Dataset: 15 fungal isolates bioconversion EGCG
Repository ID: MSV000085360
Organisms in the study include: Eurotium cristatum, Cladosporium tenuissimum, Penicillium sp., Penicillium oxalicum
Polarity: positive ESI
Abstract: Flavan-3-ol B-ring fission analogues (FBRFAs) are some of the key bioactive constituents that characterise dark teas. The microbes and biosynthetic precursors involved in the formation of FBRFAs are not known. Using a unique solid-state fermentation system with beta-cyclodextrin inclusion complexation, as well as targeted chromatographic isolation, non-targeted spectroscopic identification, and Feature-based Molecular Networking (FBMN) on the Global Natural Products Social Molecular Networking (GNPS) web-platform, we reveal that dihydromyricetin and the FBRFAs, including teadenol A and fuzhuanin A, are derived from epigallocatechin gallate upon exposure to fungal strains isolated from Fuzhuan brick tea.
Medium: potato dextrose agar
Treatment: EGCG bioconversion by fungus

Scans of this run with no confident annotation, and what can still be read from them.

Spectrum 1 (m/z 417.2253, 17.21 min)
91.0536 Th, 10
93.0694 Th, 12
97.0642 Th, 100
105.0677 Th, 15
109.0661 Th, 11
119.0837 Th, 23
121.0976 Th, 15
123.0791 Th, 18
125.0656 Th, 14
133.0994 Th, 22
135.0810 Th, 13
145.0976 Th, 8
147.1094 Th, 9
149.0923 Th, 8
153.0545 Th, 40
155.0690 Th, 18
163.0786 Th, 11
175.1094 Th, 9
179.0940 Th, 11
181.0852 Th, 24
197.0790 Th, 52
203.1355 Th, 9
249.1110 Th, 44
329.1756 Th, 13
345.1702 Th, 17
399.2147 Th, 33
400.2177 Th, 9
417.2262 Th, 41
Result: C24H33O6+; most likely C24H32O6 as [M+H]+. No structure assigned. (p = 0.72).
Peaks:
417.2262 precursor
399.2147 C24H31O5+ (loss of H2O)
345.1702 C20H25O5+ (loss of C4H8O)
329.1756 C20H25O4+ (loss of C4H8O2)
249.1110 C14H17O4+
197.0790 C10H13O4+
181.0852 C10H13O3+
155.0690 C8H11O3+
153.0545 C8H9O3+
135.0810 C9H11O+
123.0791 C8H11O+
109.0661 C7H9O+
97.0642 C6H9O+
93.0694 C7H9+
91.0536 C7H7+
Ranked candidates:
Verrucosidin, COc1c(C)c(C2(C)OC2C(C)=CC(C)=CC2(C)OC(C)C3(C)OC23)oc(=O)c1C as [M+H]+ (0.14)
Penicyrone B, COc1c(C)c(C(C)(O)C=C(C)C(O)C(C)=CC2(C)OC(C)C3(C)OC23)oc(=O)c1C as [M+H-H2O]+ (0.12)
COc1c(C)c(C(C)=CC2(C)OC2C(C)=CC2(C)OC(C)C3(C)OC23)oc(=O)c1C as [M+H]+ (in silico) (0.04)
Verrucosidinol, COc1c(C)c(C(C)(O)C(O)C(C)=CC(C)=CC2(C)OC(C)C3(C)OC23)oc(=O)c1C as [M+H-H2O]+ (0.03)
not listed (0.67)

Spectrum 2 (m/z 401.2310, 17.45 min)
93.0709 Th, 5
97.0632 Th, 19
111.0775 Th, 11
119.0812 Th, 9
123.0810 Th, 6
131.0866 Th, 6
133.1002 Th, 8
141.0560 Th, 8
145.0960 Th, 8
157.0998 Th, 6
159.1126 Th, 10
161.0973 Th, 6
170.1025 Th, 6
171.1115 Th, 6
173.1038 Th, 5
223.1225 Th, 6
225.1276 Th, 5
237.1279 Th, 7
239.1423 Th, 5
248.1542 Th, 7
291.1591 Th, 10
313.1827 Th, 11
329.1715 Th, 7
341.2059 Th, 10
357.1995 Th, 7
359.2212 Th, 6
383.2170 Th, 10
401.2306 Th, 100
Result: Losses from the precursor: C2H2O to 359.2212. By mass alone: 145.0960 C6H13N2O2+, 93.0709 C7H9+.

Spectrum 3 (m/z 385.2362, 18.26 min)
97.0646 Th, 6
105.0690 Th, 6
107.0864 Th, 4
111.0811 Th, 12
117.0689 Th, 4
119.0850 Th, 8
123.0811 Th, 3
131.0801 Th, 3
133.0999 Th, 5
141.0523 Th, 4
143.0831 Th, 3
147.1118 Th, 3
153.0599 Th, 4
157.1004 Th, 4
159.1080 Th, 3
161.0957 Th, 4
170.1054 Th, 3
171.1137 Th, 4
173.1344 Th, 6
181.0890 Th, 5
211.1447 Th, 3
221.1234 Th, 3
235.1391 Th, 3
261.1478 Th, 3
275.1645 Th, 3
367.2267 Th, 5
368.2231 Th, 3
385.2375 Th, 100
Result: Best ion formula, uncertain: C24H33O4+. (p = 0.84).
Peaks:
385.2375 precursor
367.2267 C24H31O3+ (loss of H2O)
275.1645 C17H23O3+
261.1478 C16H21O3+
173.1344 C13H17+
161.0957 C11H13O+
157.1004 C12H13+
133.0999 C10H13+
123.0811 C8H11O+
119.0850 C9H11+
117.0689 C9H9+
111.0811 C7H11O+
107.0864 C8H11+
105.0690 C8H9+
97.0646 C6H9O+

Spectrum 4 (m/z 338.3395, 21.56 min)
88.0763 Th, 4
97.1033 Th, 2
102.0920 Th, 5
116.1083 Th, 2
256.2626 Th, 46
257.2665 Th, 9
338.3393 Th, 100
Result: [M+H]+ of C22H43NO; probably N-cyclohexylhexadecanamide, CCCCCCCCCCCCCCCC(=O)NC1CCCCC1 or a near isomer. Likely class: Fatty Acyls. (p = 0.75).
Peaks:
338.3393 precursor
256.2626 C16H34NO+ (loss of C6H10)
116.1083 C6H14NO+
102.0920 C5H12NO+
88.0763 C4H10NO+
Ranked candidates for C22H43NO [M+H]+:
N-cyclohexylhexadecanamide, CCCCCCCCCCCCCCCC(=O)NC1CCCCC1 (0.75)
not listed (0.25)
